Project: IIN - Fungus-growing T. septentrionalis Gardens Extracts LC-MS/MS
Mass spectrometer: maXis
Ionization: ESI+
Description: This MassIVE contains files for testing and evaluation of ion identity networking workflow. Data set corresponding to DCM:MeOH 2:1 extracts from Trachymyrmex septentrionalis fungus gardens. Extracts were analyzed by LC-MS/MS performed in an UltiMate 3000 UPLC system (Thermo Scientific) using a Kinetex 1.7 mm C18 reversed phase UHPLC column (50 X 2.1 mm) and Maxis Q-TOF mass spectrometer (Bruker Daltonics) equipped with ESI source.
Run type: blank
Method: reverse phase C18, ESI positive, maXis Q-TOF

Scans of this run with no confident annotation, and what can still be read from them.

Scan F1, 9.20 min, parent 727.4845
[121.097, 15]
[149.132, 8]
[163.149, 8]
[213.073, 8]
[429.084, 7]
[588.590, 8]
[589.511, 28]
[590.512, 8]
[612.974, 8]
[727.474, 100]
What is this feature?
Low-mass fragments fit 163.149 C12H19+, 149.132 C11H17+, 121.097 C4H13N2O2+. No confident formula. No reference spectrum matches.

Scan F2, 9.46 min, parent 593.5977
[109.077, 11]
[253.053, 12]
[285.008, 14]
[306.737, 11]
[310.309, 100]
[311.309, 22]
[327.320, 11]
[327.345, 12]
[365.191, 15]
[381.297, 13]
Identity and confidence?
C38H77N2O2+; most likely C38H76N2O2 as [M+H]+. No structure assigned. Estimated probability 0.74.
Peak assignments: 109.077 = C6H9N2+; 310.309 = C20H40NO+
Chance of each structure for C38H76N2O2 [M+H]+: 46% CCCCCCCCCCCCCCCCCC(=O)NCCNC(=O)CCCCCCCCCCCCCCCCC; 9% CC(C)CCCCCCCCCCCCCCC(=O)NCCNC(=O)CCCCCCCCCCCCCCC(C)C; 45% something else

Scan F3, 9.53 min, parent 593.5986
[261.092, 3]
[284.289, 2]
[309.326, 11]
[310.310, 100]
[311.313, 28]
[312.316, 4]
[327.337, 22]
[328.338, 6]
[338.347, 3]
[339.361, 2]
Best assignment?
[M+H]+ of C38H76N2O2; probably CCCCCCCCCCCCCCCCCC(=O)NCCNC(=O)CCCCCCCCCCCCCCCCC or a near isomer. Likely class: Fatty Acyls. Estimated probability 0.74.
Peak assignments: 309.326 = C20H41N2+; 310.310 = C20H40NO+; 327.337 = C20H43N2O+
Chance of each structure for C38H76N2O2 [M+H]+: 74% CCCCCCCCCCCCCCCCCC(=O)NCCNC(=O)CCCCCCCCCCCCCCCCC; 26% something else

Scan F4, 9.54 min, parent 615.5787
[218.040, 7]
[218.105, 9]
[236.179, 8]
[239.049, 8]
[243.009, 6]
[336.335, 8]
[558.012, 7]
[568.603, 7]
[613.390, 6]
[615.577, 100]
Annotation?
Ion formula C38H76N2NaO2+; adduct and structure open. This ion alone may not settle the call.

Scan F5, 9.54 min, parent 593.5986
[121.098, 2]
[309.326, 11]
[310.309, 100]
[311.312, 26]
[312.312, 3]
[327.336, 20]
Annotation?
[M+H]+ of C38H76N2O2; probably CCCCCCCCCCCCCCCCCC(=O)NCCNC(=O)CCCCCCCCCCCCCCCCC or a near isomer. Likely class: Fatty Acyls. Estimated probability 0.74.
Peak assignments: 309.326 = C20H41N2+; 310.309 = C20H40NO+; 327.336 = C20H43N2O+
Chance of each structure for C38H76N2O2 [M+H]+: 74% CCCCCCCCCCCCCCCCCC(=O)NCCNC(=O)CCCCCCCCCCCCCCCCC; 26% something else

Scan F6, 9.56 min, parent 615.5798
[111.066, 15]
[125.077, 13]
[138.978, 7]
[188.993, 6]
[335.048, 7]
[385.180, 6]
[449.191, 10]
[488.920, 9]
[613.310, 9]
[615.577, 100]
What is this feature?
Ion formula C38H76N2NaO2+; adduct and structure open. This ion alone may not settle the call.

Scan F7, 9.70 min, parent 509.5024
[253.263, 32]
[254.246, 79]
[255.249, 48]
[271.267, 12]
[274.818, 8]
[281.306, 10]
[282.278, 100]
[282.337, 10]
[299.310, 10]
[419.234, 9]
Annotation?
[M+H]+ of C32H64N2O2; probably N-[2-(tetradecanoylamino)ethyl]hexadecanamide, CCCCCCCCCCCCCCCC(=O)NCCNC(=O)CCCCCCCCCCCCC or a near isomer. This scan alone may not settle the call. Estimated probability 0.73.
Peak assignments: 253.263 = C16H33N2+; 254.246 = C16H32NO+; 282.278 = C18H36NO+
Chance of each structure for C32H64N2O2 [M+H]+: 73% N-[2-(tetradecanoylamino)ethyl]hexadecanamide, CCCCCCCCCCCCCCCC(=O)NCCNC(=O)CCCCCCCCCCCCC; 27% something else

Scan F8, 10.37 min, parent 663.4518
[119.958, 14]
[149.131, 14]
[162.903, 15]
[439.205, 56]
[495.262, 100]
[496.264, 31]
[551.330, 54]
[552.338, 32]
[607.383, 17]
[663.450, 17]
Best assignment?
C42H64O4P+; most likely C42H63O4P as [M+H]+. No structure assigned. Likely class: Organic phosphoric acids and derivatives. Estimated probability 0.81.
Peak assignments: 439.205 = C26H32O4P+; 495.262 = C30H40O4P+; 551.330 = C34H48O4P+; 663.450 = C42H64O4P+ (precursor)
Chance of each structure for C42H63O4P [M+H]+: 40% Tris(2,4-di-tert-butylphenyl)phosphate, CC(C)(C)c1ccc(OP(=O)(Oc2ccc(C(C)(C)C)cc2C(C)(C)C)Oc2ccc(C(C)(C)C)cc2C(C)(C)C)c(C(C)(C)C)c1; 6% tris(2,3-ditert-butylphenyl) phosphate, CC(C)(C)c1cccc(OP(=O)(Oc2cccc(C(C)(C)C)c2C(C)(C)C)Oc2cccc(C(C)(C)C)c2C(C)(C)C)c1C(C)(C)C; 6% tris(2,6-ditert-butylphenyl) phosphate, CC(C)(C)c1cccc(C(C)(C)C)c1OP(=O)(Oc1c(C(C)(C)C)cccc1C(C)(C)C)Oc1c(C(C)(C)C)cccc1C(C)(C)C; 3% CC(C)(C)c1cc(OP(=O)(Oc2ccc(C(C)(C)C)cc2C(C)(C)C)Oc2ccc(C(C)(C)C)cc2C(C)(C)C)cc(C(C)(C)C)c1; 45% something else

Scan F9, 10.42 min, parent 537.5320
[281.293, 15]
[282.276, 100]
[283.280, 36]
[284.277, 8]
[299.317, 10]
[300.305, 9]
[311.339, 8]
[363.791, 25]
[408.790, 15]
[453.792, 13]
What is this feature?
Ion formula C34H69N2O2+; adduct and structure open. This scan alone may not settle the call. Much of the strong signal is not assigned to this ion.

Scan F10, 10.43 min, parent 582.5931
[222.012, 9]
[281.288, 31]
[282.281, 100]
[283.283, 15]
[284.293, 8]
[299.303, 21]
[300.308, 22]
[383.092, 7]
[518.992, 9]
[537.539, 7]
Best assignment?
C36H76N3O2+; most likely C36H72N2O2 as [M+NH4]+. No structure assigned. This scan alone may not settle the call. Estimated probability 0.71.
Peak assignments: 282.281 = C18H36NO+; 284.293 = C18H38NO+; 299.303 = C18H39N2O+; 537.539 = C34H69N2O2+ (loss of C2H7N)
Chance of each structure for C36H72N2O2 [M+NH4]+: 25% N-[2-(hexadecanoylamino)ethyl]octadecanamide, CCCCCCCCCCCCCCCCCC(=O)NCCNC(=O)CCCCCCCCCCCCCCC; 75% something else

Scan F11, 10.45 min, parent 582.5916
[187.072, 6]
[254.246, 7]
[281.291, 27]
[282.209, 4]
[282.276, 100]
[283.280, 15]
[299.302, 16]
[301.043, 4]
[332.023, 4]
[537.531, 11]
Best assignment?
Ion formula probably C36H76N3O2+. This scan alone may not settle the call. Much of the strong signal is not assigned to this ion.

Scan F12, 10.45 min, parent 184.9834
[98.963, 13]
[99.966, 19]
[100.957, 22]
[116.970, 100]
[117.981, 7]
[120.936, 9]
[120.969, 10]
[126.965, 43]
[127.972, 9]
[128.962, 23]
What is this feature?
Reads as inorganic or metal-containing ion. Estimated probability 0.80.

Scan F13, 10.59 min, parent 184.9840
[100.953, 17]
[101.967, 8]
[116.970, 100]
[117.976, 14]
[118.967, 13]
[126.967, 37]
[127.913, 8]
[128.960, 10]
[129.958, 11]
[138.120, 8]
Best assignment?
Reads as inorganic or metal-containing ion. Estimated probability 0.80.

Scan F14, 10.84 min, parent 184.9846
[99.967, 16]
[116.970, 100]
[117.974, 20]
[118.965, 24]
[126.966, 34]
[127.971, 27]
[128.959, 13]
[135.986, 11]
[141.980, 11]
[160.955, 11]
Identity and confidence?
Reads as inorganic or metal-containing ion. Estimated probability 0.80.

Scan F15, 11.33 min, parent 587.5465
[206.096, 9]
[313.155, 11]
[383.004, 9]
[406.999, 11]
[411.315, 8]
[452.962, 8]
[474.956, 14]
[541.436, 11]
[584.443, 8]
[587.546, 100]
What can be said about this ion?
Ion formula probably C36H72N2NaO2+. This ion alone may not settle the call.

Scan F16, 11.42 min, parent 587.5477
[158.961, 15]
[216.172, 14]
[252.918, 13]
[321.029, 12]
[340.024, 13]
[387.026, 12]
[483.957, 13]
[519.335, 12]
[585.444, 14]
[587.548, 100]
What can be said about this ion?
Ion formula probably C36H72N2NaO2+. This ion alone may not settle the call. Much of the strong signal is not assigned to this ion.

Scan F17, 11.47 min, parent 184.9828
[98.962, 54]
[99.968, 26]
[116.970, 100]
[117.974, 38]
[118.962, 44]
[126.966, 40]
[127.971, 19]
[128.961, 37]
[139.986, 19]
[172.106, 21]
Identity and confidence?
Reads as inorganic or metal-containing ion. Estimated probability 0.80.

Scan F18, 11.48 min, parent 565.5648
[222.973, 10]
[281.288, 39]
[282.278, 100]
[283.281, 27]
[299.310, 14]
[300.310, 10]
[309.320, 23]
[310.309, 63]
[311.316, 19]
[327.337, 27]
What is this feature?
[M+H]+ of C36H72N2O2; probably N-[2-(hexadecanoylamino)ethyl]octadecanamide, CCCCCCCCCCCCCCCCCC(=O)NCCNC(=O)CCCCCCCCCCCCCCC or a near isomer. This scan alone may not settle the call. Estimated probability 0.74.
Peak assignments: 282.278 = C18H36NO+; 310.309 = C20H40NO+; 327.337 = C20H43N2O+
Chance of each structure for C36H72N2O2 [M+H]+: 74% N-[2-(hexadecanoylamino)ethyl]octadecanamide, CCCCCCCCCCCCCCCCCC(=O)NCCNC(=O)CCCCCCCCCCCCCCC; 26% something else

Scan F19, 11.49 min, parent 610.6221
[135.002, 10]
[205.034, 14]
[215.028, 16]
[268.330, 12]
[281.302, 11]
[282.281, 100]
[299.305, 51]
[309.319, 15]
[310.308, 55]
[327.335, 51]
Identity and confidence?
Candidate ion formulas, none certain: C38H80N3O2+ (49% of fragment height). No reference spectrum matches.

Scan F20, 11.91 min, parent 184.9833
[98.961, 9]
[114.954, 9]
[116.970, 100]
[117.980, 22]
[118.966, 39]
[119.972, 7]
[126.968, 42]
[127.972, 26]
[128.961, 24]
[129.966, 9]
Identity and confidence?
Reads as inorganic or metal-containing ion. Estimated probability 0.80.

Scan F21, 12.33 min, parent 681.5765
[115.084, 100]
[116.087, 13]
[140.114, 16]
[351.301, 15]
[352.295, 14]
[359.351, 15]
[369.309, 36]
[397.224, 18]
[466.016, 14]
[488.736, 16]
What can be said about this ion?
Ion formula probably C40H77N2O6+.

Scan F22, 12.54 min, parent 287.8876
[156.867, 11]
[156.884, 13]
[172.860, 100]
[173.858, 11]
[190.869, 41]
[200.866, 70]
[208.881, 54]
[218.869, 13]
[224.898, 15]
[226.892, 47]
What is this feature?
Ion formula probably C4H5Cl2KNO5S+. This scan alone may not settle the call. Much of the strong signal is not assigned to this ion.

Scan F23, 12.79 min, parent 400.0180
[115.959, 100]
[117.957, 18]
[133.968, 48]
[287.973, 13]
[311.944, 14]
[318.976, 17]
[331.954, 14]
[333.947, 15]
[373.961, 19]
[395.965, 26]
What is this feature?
Reads as inorganic or metal-containing ion. This scan alone may not settle the call. Estimated probability 0.69.
